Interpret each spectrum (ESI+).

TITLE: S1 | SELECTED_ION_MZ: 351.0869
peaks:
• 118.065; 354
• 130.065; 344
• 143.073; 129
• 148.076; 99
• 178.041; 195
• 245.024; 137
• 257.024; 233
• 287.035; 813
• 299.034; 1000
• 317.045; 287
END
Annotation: Small ions: 130.065 C9H8N+, 118.065 C8H8N+. Often a marker: 130.065 (indole methylene); isomers are possible. No confident formula. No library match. Eluted at 1.7 min.

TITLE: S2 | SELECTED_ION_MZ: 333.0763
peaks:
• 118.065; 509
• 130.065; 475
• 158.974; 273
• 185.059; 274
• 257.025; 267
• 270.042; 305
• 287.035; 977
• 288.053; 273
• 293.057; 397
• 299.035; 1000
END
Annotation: Precursor loses C2H6O to 287.035. Best ion formula, uncertain: C20H13O5+. This spectrum alone may not be enough to confirm it. Eluted at 1.7 min.

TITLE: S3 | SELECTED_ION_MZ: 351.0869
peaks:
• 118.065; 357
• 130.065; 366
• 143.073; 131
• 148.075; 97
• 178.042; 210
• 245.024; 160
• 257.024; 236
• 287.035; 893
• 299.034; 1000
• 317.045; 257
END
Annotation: Small ions: 130.065 C9H8N+, 118.065 C8H8N+. Often a marker: 130.065 (indole methylene); isomers are possible. No confident formula. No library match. Eluted at 1.7 min.

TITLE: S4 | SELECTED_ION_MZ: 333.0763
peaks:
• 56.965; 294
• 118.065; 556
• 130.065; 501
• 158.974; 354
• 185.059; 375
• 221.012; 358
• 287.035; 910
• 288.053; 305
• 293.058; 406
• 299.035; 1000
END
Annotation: Precursor loses C2H6O to 287.035. Best ion formula, uncertain: C20H13O5+. This spectrum alone may not be enough to confirm it. Much of the strong signal is not assigned to this ion. Eluted at 1.7 min.

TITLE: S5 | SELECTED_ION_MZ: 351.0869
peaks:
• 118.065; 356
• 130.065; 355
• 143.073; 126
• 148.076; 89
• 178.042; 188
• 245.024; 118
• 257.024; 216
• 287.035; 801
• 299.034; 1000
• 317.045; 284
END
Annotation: Small ions: 130.065 C9H8N+, 118.065 C8H8N+. Often a marker: 130.065 (indole methylene); isomers are possible. No confident formula. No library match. Eluted at 1.7 min.

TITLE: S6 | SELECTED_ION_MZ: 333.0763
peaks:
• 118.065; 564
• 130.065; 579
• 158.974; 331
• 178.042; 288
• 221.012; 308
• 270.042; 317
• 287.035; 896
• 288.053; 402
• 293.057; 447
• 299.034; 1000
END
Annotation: Likely metal adduct ion. Eluted at 1.7 min.

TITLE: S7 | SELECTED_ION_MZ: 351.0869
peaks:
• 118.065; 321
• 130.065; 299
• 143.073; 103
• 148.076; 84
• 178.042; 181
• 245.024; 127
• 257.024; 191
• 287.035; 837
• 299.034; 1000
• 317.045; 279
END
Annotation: Small ions: 130.065 C9H8N+, 118.065 C8H8N+. Often a marker: 130.065 (indole methylene); isomers are possible. No confident formula. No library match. Eluted at 1.7 min.

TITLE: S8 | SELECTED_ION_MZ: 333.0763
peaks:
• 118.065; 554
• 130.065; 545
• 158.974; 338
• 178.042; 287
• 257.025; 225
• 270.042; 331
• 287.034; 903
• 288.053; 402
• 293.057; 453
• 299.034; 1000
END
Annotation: Precursor loses C2H6O to 287.034. Best ion formula, uncertain: C20H13O5+. This spectrum alone may not be enough to confirm it. Much of the strong signal is not assigned to this ion. Eluted at 1.7 min.

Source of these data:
Acquired on: Q Exactive
Study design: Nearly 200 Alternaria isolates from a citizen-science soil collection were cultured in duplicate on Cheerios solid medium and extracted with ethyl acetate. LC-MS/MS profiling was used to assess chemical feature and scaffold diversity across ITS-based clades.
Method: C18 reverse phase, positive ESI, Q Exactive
Run type: pooled QC
Title: Chemical and Genetic Fungal Diversity
